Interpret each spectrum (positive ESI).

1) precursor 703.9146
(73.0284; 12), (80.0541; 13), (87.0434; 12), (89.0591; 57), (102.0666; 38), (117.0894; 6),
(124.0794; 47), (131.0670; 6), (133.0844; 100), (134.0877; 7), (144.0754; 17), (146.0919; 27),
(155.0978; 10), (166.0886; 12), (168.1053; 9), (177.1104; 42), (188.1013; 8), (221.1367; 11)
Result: Low-mass fragments fit 144.0754 C5H10N3O2+, 89.0591 C4H9O2+, 87.0434 C4H7O2+, 73.0284 C3H5O2+. No formula scored well. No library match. RT = 4.9 min

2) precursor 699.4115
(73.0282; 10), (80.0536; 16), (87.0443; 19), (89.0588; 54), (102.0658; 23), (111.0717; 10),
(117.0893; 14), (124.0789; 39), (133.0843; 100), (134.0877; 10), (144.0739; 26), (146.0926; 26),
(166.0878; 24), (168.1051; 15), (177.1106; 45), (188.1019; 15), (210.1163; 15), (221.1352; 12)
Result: Low-mass fragments fit 89.0588 C4H9O2+, 73.0282 C3H5O2+. No formula scored well. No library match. RT = 5.0 min

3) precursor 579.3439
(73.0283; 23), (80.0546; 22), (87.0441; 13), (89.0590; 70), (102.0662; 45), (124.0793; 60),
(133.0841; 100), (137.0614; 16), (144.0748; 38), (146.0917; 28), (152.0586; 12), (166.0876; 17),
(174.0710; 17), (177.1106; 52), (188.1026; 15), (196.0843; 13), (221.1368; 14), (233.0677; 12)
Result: Low-mass fragments fit 144.0748 C5H10N3O2+, 89.0590 C4H9O2+, 73.0283 C3H5O2+. No formula scored well. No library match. RT = 5.0 min

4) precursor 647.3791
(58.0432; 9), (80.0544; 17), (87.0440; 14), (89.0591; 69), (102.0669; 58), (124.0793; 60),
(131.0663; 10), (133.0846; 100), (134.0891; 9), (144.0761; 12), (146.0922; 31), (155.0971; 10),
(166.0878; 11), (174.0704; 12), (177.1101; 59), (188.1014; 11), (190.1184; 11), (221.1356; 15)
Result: Low-mass fragments fit 89.0591 C4H9O2+. No formula scored well. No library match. RT = 5.1 min

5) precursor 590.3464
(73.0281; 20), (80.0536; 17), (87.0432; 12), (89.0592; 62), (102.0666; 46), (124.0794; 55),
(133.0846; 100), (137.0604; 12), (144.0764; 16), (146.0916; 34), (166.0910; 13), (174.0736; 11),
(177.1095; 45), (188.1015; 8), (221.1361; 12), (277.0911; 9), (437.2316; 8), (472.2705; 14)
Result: Low-mass fragments fit 89.0592 C4H9O2+, 87.0432 C4H7O2+, 73.0281 C3H5O2+. No formula scored well. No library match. RT = 5.0 min

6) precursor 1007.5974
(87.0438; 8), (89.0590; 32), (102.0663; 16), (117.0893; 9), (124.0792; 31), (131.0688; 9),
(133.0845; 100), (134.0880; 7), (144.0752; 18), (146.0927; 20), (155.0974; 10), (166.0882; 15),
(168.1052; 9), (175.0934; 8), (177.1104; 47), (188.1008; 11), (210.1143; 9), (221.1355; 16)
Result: Low-mass fragments fit 144.0752 C5H10N3O2+, 89.0590 C4H9O2+, 87.0438 C4H7O2+. No formula scored well. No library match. RT = 4.9 min

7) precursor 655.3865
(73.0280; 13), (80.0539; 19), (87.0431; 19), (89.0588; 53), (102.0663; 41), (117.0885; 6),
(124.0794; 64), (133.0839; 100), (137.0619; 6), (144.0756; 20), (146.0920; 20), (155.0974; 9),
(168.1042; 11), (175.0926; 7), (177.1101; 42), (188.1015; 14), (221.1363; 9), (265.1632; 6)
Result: Low-mass fragments fit 144.0756 C5H10N3O2+, 89.0588 C4H9O2+, 87.0431 C4H7O2+, 73.0280 C3H5O2+. No formula scored well. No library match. RT = 5.1 min

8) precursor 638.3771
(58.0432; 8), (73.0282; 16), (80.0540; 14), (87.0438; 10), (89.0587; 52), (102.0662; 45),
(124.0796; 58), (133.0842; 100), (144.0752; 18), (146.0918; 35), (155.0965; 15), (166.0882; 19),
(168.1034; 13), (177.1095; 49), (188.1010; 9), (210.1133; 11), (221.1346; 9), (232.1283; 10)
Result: Low-mass fragments fit 144.0752 C5H10N3O2+, 89.0587 C4H9O2+, 87.0438 C4H7O2+, 73.0282 C3H5O2+. No formula scored well. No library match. RT = 5.1 min

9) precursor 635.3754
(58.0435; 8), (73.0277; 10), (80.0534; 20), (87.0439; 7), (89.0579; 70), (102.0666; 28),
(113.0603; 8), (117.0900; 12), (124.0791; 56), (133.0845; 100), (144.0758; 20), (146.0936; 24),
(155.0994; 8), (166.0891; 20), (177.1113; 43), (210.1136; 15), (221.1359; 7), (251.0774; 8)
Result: Low-mass fragments fit 117.0900 C6H13O2+, 87.0439 C4H7O2+, 73.0277 C3H5O2+. No formula scored well. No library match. RT = 5.1 min

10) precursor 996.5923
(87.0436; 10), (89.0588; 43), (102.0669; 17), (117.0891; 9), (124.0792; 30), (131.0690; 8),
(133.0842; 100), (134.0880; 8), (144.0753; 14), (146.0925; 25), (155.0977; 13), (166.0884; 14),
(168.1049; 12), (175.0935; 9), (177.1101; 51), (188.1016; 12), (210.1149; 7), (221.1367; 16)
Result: Low-mass fragments fit 144.0753 C5H10N3O2+, 131.0690 C6H11O3+, 89.0588 C4H9O2+, 87.0436 C4H7O2+. No formula scored well. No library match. RT = 4.9 min

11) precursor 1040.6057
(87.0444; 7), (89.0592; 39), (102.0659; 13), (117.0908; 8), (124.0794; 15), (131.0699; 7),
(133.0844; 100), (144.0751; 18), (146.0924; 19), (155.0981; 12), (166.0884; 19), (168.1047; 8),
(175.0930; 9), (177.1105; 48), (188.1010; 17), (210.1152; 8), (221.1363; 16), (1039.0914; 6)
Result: Low-mass fragments fit 144.0751 C5H10N3O2+, 89.0592 C4H9O2+. No formula scored well. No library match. RT = 4.9 min

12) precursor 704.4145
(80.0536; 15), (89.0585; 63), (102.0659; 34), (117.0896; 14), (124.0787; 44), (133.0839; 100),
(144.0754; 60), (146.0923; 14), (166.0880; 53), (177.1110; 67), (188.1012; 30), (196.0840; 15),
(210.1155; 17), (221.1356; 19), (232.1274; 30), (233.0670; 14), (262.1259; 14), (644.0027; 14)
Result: Low-mass fragments fit 144.0754 C5H10N3O2+, 89.0585 C4H9O2+. No formula scored well. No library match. RT = 5.0 min

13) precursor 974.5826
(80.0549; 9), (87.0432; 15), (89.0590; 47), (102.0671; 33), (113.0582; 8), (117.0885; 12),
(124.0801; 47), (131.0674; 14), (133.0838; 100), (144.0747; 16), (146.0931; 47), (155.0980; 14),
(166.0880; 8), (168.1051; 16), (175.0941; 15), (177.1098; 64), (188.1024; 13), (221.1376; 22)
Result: Low-mass fragments fit 89.0590 C4H9O2+, 87.0432 C4H7O2+. No formula scored well. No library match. RT = 4.9 min

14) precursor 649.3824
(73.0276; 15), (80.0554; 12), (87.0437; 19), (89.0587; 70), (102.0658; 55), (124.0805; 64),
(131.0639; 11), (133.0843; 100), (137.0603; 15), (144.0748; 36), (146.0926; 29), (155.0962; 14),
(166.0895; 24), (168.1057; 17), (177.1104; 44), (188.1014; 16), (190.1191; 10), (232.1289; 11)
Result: Low-mass fragments fit 144.0748 C5H10N3O2+, 89.0587 C4H9O2+, 87.0437 C4H7O2+, 73.0276 C3H5O2+. No formula scored well. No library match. RT = 5.0 min

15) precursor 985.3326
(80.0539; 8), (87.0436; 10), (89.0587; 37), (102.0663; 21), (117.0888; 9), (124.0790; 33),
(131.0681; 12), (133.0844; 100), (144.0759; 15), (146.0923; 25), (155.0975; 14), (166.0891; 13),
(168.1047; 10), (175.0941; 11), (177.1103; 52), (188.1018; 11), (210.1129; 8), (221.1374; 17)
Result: Low-mass fragments fit 89.0587 C4H9O2+, 87.0436 C4H7O2+. No formula scored well. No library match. RT = 4.9 min

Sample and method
Sample origin: Homo sapiens
Mass spectrometer: impact
Sample metadata: material: intestinal biopsy; clinical group: inflammatory bowel disease
